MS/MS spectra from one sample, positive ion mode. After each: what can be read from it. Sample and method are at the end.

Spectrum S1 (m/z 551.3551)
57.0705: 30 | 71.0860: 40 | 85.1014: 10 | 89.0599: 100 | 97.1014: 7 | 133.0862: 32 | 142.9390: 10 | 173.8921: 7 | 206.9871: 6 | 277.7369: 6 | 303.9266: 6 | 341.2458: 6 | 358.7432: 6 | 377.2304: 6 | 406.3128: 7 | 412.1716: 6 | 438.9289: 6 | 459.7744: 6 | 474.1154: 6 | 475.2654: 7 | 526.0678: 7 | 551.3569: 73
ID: By mass alone: 133.0862 C6H13O3+, 97.1014 C7H13+, 89.0599 C4H9O2+, 85.1014 C6H13+, 71.0860 C5H11+, 57.0705 C4H9+. Possible markers: 133.0862 (polyethylene glycol unit), 89.0599 (polyethylene glycol unit). Tentative formulas, best first: C31H51O8+ (score 0.09, explains 56%). Eluted at 10.6 min.

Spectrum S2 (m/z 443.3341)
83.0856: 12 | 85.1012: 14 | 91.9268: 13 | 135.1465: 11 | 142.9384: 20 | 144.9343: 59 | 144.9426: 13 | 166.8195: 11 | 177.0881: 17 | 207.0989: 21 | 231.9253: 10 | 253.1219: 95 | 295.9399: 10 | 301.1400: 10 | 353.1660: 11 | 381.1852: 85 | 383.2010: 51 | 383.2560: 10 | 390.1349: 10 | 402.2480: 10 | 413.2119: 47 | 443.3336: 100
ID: By mass alone: 85.1012 C6H13+, 83.0856 C6H11+. Eluted at 10.2 min.

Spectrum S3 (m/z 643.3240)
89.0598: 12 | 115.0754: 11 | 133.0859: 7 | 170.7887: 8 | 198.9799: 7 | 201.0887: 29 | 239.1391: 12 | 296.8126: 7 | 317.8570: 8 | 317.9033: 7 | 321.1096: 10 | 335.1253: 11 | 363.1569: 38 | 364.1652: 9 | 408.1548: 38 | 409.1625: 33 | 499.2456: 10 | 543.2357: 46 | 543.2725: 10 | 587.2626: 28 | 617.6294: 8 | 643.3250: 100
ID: Mass differences fit C4H8 to 587.2626. By mass alone: 133.0859 C6H13O3+, 115.0754 C6H11O2+, 89.0598 C4H9O2+. Possible markers: 133.0859 (polyethylene glycol unit), 89.0598 (polyethylene glycol unit). Tentative formulas, best first: C32H52O11P+ (score 0.31, explains 81%). Eluted at 10.5 min.

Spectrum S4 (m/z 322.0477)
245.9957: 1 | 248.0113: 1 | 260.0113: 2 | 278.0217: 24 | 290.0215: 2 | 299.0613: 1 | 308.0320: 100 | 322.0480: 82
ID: Tentative formulas, best first: C15H13ClNO5+ (score 0.23, explains 94%). Eluted at 10.0 min.

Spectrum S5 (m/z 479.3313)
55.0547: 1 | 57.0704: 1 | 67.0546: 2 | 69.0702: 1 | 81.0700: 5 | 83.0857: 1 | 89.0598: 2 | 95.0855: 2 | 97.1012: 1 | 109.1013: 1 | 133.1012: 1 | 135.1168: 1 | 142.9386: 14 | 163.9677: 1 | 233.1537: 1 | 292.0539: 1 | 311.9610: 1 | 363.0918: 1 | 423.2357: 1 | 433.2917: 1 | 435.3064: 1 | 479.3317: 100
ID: By mass alone: 109.1013 C8H13+, 97.1012 C7H13+, 95.0855 C7H11+, 89.0598 C4H9O2+, 83.0857 C6H11+, 81.0700 C6H9+, 69.0702 C5H9+, 67.0546 C5H7+, 55.0547 C4H7+. Eluted at 10.2 min.

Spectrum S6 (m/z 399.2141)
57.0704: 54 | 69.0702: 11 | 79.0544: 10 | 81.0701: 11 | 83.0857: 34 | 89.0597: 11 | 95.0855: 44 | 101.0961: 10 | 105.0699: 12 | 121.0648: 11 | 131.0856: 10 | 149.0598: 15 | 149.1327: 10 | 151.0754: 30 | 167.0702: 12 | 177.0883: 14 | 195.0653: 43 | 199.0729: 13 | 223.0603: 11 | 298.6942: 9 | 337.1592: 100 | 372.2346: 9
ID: Ion C22H32NaO5+, likely [M+Na]+ of C22H32O5; structure open. Confidence 0.77. Eluted at 10.2 min.
Peak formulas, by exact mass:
223.0603: C11H11O5+
199.0729: C11H12NaO2+
195.0653: C10H11O4+
167.0702: C9H11O3+
151.0754: C9H11O2+
149.1327: C11H17+
149.0598: C9H9O2+
131.0856: C10H11+
121.0648: C8H9O+
105.0699: C8H9+
101.0961: C6H13O+
95.0855: C7H11+
83.0857: C6H11+
81.0701: C6H9+
79.0544: C6H7+
69.0702: C5H9+
57.0704: C4H9+

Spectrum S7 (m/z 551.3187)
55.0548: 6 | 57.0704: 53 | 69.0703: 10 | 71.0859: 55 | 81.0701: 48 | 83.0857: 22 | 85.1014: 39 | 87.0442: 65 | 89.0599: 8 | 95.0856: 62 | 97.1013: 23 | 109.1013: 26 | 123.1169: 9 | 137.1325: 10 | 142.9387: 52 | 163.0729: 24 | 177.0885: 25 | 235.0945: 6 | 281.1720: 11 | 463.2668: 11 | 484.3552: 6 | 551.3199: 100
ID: By mass alone: 137.1325 C10H17+, 123.1169 C9H15+, 109.1013 C8H13+, 97.1013 C7H13+, 95.0856 C7H11+, 89.0599 C4H9O2+, 87.0442 C4H7O2+, 85.1014 C6H13+, 83.0857 C6H11+, 81.0701 C6H9+, 71.0859 C5H11+, 69.0703 C5H9+, 57.0704 C4H9+, 55.0548 C4H7+. Tentative formulas, best first: C28H48NaO9+ (score 0.26, explains 90%). Eluted at 10.4 min.

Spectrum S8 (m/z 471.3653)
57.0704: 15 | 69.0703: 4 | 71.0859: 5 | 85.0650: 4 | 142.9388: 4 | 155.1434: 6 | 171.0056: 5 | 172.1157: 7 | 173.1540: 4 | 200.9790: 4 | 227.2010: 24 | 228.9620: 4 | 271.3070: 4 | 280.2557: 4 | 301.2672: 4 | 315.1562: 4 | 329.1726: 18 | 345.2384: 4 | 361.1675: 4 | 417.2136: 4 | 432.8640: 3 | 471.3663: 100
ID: By mass alone: 173.1540 C10H21O2+, 155.1434 C10H19O+, 85.0650 C5H9O+, 71.0859 C5H11+, 69.0703 C5H9+, 57.0704 C4H9+. Eluted at 10.6 min.

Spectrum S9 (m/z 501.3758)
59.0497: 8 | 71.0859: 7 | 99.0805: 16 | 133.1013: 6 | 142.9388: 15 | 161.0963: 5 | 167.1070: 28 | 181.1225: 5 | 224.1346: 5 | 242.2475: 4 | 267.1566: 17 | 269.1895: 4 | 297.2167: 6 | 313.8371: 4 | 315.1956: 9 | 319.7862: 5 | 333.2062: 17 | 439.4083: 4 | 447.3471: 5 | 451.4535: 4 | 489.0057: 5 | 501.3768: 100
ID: By mass alone: 133.1013 C10H13+, 99.0805 C6H11O+, 71.0859 C5H11+, 59.0497 C3H7O+. Eluted at 10.3 min.

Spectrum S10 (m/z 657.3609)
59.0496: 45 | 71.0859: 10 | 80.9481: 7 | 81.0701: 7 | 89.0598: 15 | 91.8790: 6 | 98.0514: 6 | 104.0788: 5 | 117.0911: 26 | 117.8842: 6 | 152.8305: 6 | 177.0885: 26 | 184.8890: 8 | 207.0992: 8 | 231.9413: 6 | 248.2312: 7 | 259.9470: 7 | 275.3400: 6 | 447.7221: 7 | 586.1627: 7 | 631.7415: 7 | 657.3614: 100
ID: Ion formula probably C35H54NaO10+. Confidence 0.51. Eluted at 10.4 min.
Peak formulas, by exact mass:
657.3614: C35H54NaO10+ precursor
117.0911: C6H13O2+
81.0701: C6H9+
71.0859: C5H11+
59.0496: C3H7O+

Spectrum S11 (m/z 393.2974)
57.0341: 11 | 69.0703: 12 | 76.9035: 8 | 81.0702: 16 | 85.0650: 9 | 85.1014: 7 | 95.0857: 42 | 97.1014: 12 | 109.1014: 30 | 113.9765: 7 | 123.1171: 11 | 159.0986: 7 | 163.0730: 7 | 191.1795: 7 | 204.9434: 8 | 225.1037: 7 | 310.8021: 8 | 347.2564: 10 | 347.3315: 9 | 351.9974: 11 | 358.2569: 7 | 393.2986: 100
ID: Mass differences fit C2H6O to 347.2564. By mass alone: 123.1171 C9H15+, 109.1014 C8H13+, 97.1014 C7H13+, 95.0857 C7H11+, 85.1014 C6H13+, 85.0650 C5H9O+, 81.0702 C6H9+, 69.0703 C5H9+, 57.0341 C3H5O+. Eluted at 10.8 min.

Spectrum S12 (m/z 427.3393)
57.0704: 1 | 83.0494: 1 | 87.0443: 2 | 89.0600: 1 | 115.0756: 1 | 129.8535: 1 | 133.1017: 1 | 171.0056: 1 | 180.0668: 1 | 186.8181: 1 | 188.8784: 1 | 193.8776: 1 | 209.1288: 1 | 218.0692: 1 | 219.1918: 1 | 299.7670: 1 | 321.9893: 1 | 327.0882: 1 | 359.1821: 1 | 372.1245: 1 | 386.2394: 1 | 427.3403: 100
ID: By mass alone: 133.1017 C10H13+, 115.0756 C6H11O2+, 89.0600 C4H9O2+, 87.0443 C4H7O2+, 83.0494 C5H7O+, 57.0704 C4H9+. Possible markers: 89.0600 (polyethylene glycol unit). Eluted at 10.5 min.

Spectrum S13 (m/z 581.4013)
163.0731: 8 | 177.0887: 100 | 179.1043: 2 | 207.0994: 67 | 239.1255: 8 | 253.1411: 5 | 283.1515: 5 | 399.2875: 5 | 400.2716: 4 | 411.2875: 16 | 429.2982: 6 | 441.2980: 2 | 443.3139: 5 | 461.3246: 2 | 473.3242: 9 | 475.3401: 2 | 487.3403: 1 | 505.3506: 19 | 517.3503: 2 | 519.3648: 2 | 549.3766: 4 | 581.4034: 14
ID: Not annotated. Eluted at 10.7 min.

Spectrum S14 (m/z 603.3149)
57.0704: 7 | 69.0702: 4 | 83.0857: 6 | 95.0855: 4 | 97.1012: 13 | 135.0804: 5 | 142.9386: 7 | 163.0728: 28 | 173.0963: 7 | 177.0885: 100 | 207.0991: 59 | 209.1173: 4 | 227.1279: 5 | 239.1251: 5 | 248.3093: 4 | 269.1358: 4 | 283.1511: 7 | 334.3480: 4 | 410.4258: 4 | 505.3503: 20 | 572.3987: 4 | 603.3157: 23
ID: By mass alone: 97.1012 C7H13+, 83.0857 C6H11+, 57.0704 C4H9+. Eluted at 10.1 min.

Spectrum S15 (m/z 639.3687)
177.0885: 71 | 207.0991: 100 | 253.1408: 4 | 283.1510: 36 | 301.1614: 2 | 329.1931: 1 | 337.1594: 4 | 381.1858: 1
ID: Not annotated. Eluted at 10.1 min.

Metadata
Source: Methylobacter tundripaludum
Mass spectrometer: Q-Exactive
Preparation in this study: Q-Exactive LC-MS/MS with collision energy 15 or stepped; HPLC fractions of extract re-analysed.
This injection: genotype: wild type; treatment: 15N-labelled nitrogen source
Project: Methylobacter Natural Product Discovery
Repository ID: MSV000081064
